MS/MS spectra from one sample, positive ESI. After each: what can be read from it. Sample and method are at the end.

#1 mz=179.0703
91.0514	14
105.0673	12
118.0392	41
119.0486	192	C8H7O+
120.0505	25
122.0334	13
133.0688	17
135.0466	14
136.0516	25
146.0349	12
147.0444	287	C9H7O2+
147.1749	11
148.0463	35
149.0553	16
151.0727	20
161.0606	183	C10H9O2+
164.0449	21
179.0692	999	C10H11O3+ precursor
ID: Tentatively Coniferyl aldehyde, COc1cc(C=CC=O)ccc1O (C10H10O3, [M+H]+). This scan alone may not settle the call. (p = 0.67). RT 2.8 min.
Structure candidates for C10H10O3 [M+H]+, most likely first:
- 67% Coniferyl aldehyde, COc1cc(C=CC=O)ccc1O
- 4% 3-(3-hydroxy-4-methoxyphenyl)prop-2-enal, COc1ccc(C=CC=O)cc1O
- 29% other

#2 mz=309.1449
99.0801	23	C6H11O+
109.0637	7
121.0377	26
137.0919	8	C4H13N2O3+
139.0499	113	C6H7N2O2+
141.0870	8
147.1174	8	C11H15+
170.0784	7
219.1413	7
253.1732	7
258.1745	7
265.1541	8	C14H21N2O3+
273.1262	12
291.1345	46	C15H19N2O4+
292.1367	13
293.2134	9
307.1531	117
309.1455	999	C15H21N2O5+ precursor
ID: Ion formula probably C15H21N2O5+. This spectrum alone may not be enough to confirm it. (p = 0.55). RT 2.8 min.

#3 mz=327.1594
131.0498	130	C9H7O+
133.0638	167
137.0600	999	C8H9O2+
145.0639	97
163.0752	432	C10H11O2+
175.0746	82	C11H11O2+
177.0943	92
189.0900	113
203.1052	65
209.1591	59
291.1914	60
295.1320	371	C19H19O3+
296.1342	110
307.1628	84
325.1334	56
325.1617	236
325.2001	164
327.1597	712	C20H23O4+ precursor
ID: The ion is C20H23O4+. This scan alone may not settle the call. (p = 0.98). RT 2.8 min.
Structure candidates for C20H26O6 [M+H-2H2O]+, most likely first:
- 8% Secoisolariciresinol, COc1cc(CC(CO)C(CO)Cc2ccc(O)c(OC)c2)ccc1O
- 3% COc1ccc(CC(CO)C(CO)Cc2ccc(O)c(OC)c2)cc1O (in silico)
- 89% other

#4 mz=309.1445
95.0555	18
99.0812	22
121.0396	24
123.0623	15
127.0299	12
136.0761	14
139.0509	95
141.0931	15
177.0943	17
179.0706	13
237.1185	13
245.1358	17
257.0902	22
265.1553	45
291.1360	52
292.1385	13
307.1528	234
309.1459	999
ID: Mass differences fit CO2 to 265.1553. By mass alone: 136.0761 C8H10NO+, 99.0812 C6H11O+. RT 2.8 min.

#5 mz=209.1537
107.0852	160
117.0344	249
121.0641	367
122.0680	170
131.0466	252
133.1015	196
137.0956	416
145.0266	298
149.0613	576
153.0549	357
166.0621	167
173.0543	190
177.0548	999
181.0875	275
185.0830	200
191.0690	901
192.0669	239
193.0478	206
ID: Ion formula probably C13H21O2+. RT 2.9 min.

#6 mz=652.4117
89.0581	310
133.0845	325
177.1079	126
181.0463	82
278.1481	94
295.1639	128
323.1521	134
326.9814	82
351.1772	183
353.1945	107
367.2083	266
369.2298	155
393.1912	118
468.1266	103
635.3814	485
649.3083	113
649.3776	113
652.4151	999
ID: The ion is C28H62NO15+. This scan alone may not settle the call. RT 2.9 min.

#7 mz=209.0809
93.0703	24	C7H9+
97.1004	15
99.0439	43	C5H7O2+
103.0509	22
117.0363	33
119.0503	37
121.0642	43	C8H9O+
133.0297	22
145.0281	68	C9H5O2+
147.0383	25
148.0540	18
149.0584	99
153.0909	16	C9H13O2+
177.0547	237	C10H9O3+
178.0626	16
181.0798	23
191.0692	121
209.0798	999	C11H13O4+ precursor
ID: Tentatively Methyl ferulate, COC(=O)C=Cc1ccc(O)c(OC)c1 or a related isomer (C11H12O4, [M+H]+). (p = 0.56). RT 2.9 min.
Structure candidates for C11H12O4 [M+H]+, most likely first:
- 35% Methyl ferulate, COC(=O)C=Cc1ccc(O)c(OC)c1
- 15% Sinapaldehyde, COc1cc(C=CC=O)cc(OC)c1O
- 50% other

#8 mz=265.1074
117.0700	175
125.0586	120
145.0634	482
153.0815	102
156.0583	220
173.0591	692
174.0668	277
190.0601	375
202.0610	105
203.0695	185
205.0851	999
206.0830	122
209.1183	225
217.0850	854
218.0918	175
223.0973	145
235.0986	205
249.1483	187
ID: The ion is C14H17O5+. This scan alone may not settle the call. RT 2.9 min.
